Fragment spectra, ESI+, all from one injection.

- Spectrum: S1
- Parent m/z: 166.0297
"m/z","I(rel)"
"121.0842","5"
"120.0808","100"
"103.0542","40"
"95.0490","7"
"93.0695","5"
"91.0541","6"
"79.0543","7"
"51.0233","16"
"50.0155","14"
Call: Fragments with one fitting formula: 103.0542 C8H7+, 91.0541 C7H7+. No formula scored well. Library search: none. Eluted at 3.1 min.

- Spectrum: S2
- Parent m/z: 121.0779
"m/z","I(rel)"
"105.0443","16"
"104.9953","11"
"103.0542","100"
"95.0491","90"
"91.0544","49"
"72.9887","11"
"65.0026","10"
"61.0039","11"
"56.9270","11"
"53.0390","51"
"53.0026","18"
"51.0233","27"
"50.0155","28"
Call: Fragments with one fitting formula: 91.0544 C7H7+, 53.0390 C4H5+, 51.0233 C4H3+. No formula scored well. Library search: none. Eluted at 3.1 min.

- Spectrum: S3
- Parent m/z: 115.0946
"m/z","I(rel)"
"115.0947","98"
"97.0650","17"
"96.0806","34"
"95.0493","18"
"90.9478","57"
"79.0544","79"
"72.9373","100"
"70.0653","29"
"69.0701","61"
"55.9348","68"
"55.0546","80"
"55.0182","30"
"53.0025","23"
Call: Ion formula C6H12NO+; adduct and structure open. The selected precursor is its M+1 isotope peak. Confidence 0.98. Eluted at 2.9 min.

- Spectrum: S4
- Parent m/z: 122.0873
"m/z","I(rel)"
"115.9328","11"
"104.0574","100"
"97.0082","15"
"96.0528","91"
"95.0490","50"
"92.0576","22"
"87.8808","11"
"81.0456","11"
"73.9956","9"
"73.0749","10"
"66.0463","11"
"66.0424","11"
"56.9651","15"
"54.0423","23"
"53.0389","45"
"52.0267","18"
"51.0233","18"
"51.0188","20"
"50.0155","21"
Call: No formula scored well. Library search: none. Eluted at 3.2 min.

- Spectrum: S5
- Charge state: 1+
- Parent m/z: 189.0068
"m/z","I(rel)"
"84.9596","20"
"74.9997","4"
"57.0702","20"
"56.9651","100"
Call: Likely calcium adduct ion: CaC5H9O5+. Confidence 0.65. Eluted at 2.3 min.

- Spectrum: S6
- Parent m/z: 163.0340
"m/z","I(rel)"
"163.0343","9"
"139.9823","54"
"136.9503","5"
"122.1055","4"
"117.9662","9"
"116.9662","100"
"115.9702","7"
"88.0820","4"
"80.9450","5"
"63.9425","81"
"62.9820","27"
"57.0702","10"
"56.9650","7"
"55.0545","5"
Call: Likely inorganic or metal-containing ion. Confidence 0.80. Eluted at 2.7 min.

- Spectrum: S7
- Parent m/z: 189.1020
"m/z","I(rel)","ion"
"189.1021","100","C11H13N2O+ (precursor)"
"174.0785","9","C10H10N2O+•"
"172.0752","6","C11H10NO+ loss of NH3"
"162.0910","19","C10H12NO+ loss of HCN"
"160.0759","5","C10H10NO+ loss of CH3N"
"147.0674","26","C9H9NO+•"
"146.0598","8","C9H8NO+ loss of C2H5N"
"145.0644","5","C10H9O+ loss of CH4N2"
"144.0814","4","C10H10N+ loss of CH3NO"
"89.0383","4","C7H5+ loss of C4H8N2O"
"76.9828","4",""
"74.9996","7",""
"73.9913","4",""
"65.0388","7","C5H5+ loss of C6H8N2O"
"59.0391","3",""
"57.0702","41","C4H9+ loss of C7H4N2O"
"56.9650","70",""
"56.0497","4","C3H6N+ loss of C8H7NO"
"53.0025","9","C3HO+ loss of C8H12N2"
"51.0233","29","C4H3+ loss of C7H10N2O"
"50.0572","3",""
"50.0155","20","C4H2+•"
Call: Ion formula C11H13N2O+; adduct and structure open. Confidence 0.91. Eluted at 3.1 min.

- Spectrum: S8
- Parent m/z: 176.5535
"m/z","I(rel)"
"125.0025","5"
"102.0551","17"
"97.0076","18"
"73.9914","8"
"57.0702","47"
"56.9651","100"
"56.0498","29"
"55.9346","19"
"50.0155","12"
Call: No formula scored well. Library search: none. Eluted at 2.3 min.

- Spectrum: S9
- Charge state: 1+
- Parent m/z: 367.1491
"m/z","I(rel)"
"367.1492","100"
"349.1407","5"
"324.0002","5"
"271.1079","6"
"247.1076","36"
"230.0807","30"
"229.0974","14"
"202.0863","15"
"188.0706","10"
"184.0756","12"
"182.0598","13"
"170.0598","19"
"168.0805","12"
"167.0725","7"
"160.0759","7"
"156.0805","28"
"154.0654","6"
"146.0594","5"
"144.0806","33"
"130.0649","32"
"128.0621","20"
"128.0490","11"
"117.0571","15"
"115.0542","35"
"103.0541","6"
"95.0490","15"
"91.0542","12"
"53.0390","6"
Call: Tentative formulas, best first: C17H23N2O7+ (100% of fragment height). Top candidate: [M+H]+ of C17H22N2O7. Under C17H23N2O7+: main product ions: 271.1079 C15H15N2O3+, 247.1076 C13H15N2O3+, 230.0807 C13H12NO3+, 229.0974 C13H13N2O2+, 202.0863 C12H12NO2+, 188.0706 C11H10NO2+, 184.0756 C12H10NO+, 182.0598 C12H8NO+, 170.0598 C11H8NO+, 168.0805 C12H10N+, 160.0759 C10H10NO+, 156.0805 C11H10N+, 154.0654 C11H8N+, 146.0594 C9H8NO+, 144.0806 C10H10N+, 130.0649 C9H8N+, 128.0490 C9H6N+, 115.0542 C9H7+, 103.0541 C8H7+, 95.0490 C6H7O+, 91.0542 C7H7+, 53.0390 C4H5+. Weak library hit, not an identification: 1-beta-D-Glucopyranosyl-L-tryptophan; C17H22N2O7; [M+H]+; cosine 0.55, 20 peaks. Eluted at 3.0 min.

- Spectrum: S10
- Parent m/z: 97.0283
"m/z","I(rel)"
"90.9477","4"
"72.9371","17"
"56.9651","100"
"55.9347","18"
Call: Likely inorganic or metal-containing ion. Confidence 0.80. Eluted at 2.7 min.

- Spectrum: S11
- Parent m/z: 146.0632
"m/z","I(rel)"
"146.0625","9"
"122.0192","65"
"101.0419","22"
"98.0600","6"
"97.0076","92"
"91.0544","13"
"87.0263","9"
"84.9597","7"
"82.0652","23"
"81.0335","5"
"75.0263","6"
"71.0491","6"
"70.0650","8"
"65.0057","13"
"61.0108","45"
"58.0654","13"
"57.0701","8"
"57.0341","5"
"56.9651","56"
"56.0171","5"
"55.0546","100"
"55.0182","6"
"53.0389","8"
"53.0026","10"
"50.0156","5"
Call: Tentatively 5-methylsulfinylpentyl nitrile, C[S+]([O-])CCCCC#N (C6H11NOS, [M+H]+). Much of the strong signal is not assigned to this ion. Eluted at 2.8 min.

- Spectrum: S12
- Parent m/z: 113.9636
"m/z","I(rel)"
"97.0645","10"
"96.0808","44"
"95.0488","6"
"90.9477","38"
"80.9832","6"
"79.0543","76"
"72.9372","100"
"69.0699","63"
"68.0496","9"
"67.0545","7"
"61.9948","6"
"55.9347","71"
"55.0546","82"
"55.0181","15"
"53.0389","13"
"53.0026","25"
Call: Likely iron adduct ion: FeC2H4NO+. Confidence 0.93. Eluted at 3.1 min.

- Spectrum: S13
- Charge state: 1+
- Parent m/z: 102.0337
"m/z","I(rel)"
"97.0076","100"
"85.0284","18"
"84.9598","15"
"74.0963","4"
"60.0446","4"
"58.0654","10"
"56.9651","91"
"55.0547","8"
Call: Ion formula probably C7H4N+. Another ion of the same compound would help confirm this. Much of the strong signal is not assigned to this ion. Eluted at 3.0 min.

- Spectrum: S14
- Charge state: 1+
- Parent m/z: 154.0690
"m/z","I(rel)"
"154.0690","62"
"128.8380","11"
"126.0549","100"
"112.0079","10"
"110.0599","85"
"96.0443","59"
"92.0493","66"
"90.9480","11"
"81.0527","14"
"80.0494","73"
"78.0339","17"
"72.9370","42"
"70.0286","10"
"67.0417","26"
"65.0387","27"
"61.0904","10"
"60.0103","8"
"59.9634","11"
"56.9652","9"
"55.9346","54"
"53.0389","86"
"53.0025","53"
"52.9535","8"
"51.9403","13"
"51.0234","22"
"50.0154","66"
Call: Likely N1-Methyl-2-pyridone-5-carboxamide, Cn1cc(C(N)=O)ccc1=O (C7H8N2O2, [M+H]+). Likely class: Pyridines and derivatives. The selected precursor is its M+1 isotope peak. Confidence 0.85. Eluted at 2.3 min.

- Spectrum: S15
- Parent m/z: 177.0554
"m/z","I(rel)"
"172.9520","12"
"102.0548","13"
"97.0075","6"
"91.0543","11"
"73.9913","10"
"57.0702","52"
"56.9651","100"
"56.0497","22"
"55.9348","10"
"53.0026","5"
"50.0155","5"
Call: Losses from the precursor: C3H2O3 to 91.0543. Fragments with one fitting formula: 102.0548 C4H8NO2+, 91.0543 C7H7+, 56.0497 C3H6N+. No formula scored well. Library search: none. Eluted at 2.3 min.

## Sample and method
Organism or sample type: Homo sapiens
Mass spectrometer: Q Exactive
This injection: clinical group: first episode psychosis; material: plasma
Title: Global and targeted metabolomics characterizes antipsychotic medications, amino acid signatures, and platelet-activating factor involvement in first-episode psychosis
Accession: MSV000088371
